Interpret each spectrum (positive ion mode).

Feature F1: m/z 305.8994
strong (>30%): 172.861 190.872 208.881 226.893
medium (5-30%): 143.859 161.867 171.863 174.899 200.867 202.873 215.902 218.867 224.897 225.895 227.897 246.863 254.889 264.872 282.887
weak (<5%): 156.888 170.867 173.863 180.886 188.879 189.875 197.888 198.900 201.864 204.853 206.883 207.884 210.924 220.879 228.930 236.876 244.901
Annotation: Likely inorganic or metal-containing ion. Estimated probability 0.80. Eluted at 739 s.

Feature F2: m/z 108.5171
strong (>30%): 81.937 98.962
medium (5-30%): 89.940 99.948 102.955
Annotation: Likely inorganic or metal-containing ion. Estimated probability 0.80. Eluted at 732 s.

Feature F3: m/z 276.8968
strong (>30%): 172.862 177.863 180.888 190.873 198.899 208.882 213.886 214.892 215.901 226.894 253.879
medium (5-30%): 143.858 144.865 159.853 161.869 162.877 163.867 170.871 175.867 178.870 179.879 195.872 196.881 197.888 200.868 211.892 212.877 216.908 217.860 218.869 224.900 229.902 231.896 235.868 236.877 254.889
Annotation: Likely inorganic or metal-containing ion. Estimated probability 0.80. Eluted at 743 s.

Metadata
Sample origin: Homo sapiens
Instrument: maXis
Study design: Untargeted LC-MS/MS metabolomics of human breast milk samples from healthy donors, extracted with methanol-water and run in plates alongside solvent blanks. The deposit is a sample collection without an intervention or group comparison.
Clinical group: healthy
Extract: methanol-water (4:1)
Material: breast milk
Method: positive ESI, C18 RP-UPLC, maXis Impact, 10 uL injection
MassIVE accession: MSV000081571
